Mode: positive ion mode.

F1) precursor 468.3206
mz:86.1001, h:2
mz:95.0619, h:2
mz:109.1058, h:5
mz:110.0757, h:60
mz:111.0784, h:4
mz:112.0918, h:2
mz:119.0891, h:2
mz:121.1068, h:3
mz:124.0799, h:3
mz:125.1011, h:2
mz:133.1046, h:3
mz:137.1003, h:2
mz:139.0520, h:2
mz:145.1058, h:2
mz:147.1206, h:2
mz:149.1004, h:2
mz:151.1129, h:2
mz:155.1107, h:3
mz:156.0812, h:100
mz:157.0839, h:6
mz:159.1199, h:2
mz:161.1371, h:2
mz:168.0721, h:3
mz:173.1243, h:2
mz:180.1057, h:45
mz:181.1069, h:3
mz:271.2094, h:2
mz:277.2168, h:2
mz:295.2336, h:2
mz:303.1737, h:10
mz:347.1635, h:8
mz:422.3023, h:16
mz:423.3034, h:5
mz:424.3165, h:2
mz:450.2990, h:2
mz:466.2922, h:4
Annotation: Ion formula probably C28H42N3O3+. This scan alone may not settle the call. RT = 258 s

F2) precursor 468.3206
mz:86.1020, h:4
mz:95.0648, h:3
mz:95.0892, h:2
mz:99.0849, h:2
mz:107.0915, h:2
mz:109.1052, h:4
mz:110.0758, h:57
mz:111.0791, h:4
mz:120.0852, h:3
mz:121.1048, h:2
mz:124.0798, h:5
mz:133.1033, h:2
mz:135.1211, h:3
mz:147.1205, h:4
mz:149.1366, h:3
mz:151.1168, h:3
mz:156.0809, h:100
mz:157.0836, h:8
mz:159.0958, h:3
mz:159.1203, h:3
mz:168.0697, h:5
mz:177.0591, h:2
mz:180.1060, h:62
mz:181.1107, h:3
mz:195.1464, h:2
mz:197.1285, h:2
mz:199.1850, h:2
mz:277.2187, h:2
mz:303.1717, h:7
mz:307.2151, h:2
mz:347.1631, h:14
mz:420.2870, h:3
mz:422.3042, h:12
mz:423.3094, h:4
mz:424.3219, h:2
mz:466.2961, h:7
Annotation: Ion formula probably C28H42N3O3+. This scan alone may not settle the call. RT = 260 s

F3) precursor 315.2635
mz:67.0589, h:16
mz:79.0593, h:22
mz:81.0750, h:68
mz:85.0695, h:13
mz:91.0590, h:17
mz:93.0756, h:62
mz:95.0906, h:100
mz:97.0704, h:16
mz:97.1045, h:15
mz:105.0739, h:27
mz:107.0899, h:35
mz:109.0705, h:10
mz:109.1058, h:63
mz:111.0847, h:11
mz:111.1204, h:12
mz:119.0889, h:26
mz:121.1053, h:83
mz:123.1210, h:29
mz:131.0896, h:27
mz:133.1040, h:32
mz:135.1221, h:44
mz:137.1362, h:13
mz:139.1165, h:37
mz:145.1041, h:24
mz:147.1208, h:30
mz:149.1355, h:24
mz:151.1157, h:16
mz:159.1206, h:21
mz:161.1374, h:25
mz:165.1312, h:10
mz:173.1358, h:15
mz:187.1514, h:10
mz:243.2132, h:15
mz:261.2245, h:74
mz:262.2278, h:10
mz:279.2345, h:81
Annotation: Ion formula probably C17H35N2O3+. This spectrum alone may not be enough to confirm it. Some main peaks are unassigned, so the spectrum may be mixed. RT = 349 s

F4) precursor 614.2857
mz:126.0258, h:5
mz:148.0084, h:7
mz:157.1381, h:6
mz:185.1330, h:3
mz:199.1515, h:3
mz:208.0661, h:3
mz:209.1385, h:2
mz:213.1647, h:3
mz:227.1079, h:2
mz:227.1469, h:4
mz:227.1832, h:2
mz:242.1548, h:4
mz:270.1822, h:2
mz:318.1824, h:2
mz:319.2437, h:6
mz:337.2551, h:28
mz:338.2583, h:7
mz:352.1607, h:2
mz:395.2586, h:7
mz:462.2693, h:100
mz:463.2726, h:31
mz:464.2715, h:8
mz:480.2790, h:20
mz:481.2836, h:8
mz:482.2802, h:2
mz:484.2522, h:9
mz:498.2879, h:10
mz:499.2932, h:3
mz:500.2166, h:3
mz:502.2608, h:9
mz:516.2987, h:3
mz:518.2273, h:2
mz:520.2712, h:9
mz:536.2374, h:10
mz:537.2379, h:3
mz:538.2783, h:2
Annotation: Tentatively 3-Sulfocholyltaurine, CC(CCC(=O)NCCS(=O)(=O)O)C1CCC2C3C(O)CC4CC(OS(=O)(=O)O)CCC4(C)C3CC(O)C12C or a related isomer (C26H45NO10S2, [M+NH4]+). Likely class: Steroids and steroid derivatives. The selected precursor is its M+1 isotope peak. RT = 248 s

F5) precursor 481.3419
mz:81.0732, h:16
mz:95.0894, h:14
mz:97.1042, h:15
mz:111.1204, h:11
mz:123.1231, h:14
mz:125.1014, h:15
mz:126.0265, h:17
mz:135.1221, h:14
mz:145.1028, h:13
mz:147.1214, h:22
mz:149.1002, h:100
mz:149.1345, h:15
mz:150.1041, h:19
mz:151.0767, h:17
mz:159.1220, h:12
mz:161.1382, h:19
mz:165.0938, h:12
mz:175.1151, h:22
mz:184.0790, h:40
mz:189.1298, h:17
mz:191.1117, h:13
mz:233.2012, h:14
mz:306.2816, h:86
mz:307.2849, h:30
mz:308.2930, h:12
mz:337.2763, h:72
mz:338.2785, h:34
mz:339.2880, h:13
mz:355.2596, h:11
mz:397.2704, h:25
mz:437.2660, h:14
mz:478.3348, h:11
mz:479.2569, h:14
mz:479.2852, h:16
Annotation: Low-mass fragments fit 149.1345 C11H17+, 145.1028 C11H13+. RT = 379 s

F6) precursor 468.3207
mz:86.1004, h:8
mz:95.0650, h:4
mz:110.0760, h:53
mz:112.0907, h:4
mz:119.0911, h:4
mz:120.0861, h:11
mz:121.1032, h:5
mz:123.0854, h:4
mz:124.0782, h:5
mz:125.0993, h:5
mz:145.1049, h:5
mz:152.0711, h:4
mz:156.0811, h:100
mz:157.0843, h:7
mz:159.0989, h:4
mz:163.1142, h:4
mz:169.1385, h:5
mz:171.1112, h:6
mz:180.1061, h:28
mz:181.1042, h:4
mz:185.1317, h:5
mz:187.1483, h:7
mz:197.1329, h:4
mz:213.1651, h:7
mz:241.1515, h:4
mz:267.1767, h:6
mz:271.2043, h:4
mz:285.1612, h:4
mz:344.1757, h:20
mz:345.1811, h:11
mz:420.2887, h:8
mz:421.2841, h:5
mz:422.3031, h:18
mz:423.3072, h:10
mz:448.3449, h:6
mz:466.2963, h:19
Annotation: Ion formula probably C28H42N3O3+. This scan alone may not settle the call. RT = 255 s

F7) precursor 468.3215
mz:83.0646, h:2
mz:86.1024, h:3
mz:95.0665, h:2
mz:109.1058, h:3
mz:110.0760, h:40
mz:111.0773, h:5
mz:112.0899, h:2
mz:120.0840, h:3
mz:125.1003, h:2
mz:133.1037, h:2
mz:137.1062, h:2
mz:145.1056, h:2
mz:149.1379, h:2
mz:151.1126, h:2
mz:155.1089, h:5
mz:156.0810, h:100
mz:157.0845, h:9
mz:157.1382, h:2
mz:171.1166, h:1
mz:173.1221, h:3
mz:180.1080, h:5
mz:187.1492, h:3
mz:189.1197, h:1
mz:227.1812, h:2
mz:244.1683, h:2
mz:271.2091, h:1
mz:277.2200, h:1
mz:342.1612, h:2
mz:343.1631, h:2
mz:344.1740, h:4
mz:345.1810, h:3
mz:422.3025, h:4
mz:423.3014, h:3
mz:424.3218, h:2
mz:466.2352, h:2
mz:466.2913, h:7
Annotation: Tentatively CCC=CCC=CCC=CCC=CCC=CCCCCCC(=O)NC(Cc1ncc[nH]1)C(=O)O or a related isomer (C28H41N3O3, [M+H]+). This scan alone may not settle the call. RT = 257 s.
Peaks: 155.1089: C9H15O2+; 156.0810: C11H10N+
Possible structures for C28H41N3O3 [M+H]+ (probability): CCC=CCC=CCC=CCC=CCC=CCCCCCC(=O)NC(Cc1ncc[nH]1)C(=O)O (0.18); none of these (0.82)

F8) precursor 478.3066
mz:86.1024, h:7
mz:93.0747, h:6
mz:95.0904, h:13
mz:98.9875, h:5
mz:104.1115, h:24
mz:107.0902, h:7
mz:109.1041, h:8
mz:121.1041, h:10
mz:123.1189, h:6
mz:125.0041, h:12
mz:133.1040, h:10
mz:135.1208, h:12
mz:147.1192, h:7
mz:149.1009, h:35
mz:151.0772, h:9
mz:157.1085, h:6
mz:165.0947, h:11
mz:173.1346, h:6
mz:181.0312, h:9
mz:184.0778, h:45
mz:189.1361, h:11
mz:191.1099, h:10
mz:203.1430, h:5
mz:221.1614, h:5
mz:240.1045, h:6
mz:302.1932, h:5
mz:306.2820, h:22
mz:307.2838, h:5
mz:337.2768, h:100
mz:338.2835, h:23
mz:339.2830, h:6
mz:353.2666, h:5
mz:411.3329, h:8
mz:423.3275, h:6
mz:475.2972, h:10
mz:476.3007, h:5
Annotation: Ion formula probably C23H44NO9+. This spectrum alone may not be enough to confirm it. RT = 387 s.
Peaks: 123.1189: C9H15+; 147.1192: C11H15+; 151.0772: C9H11O2+; 173.1346: C13H17+; 184.0778: C12H10NO+; 203.1430: C14H19O+; 240.1045: C15H14NO2+; 306.2820: C20H36NO+ loss of C3H8O8; 337.2768: C21H37O3+ loss of C2H7NO6

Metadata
Organism or sample type: Mus musculus
MS platform: impact
Treatment: Trypanosoma cruzi infection (CL+Luc)
Infection phase: post
Latitude and longitude as deposited: 32.84 N, 117.26 W
Time: day 49 post-infection
Health: Chagas disease (infected)
Material: feces
Extract: 50% methanol
Method: LC-MS C18 positive ESI, maXis Impact
Keywords: Chagas, fecal, Trypanosoma cruzi
Accession: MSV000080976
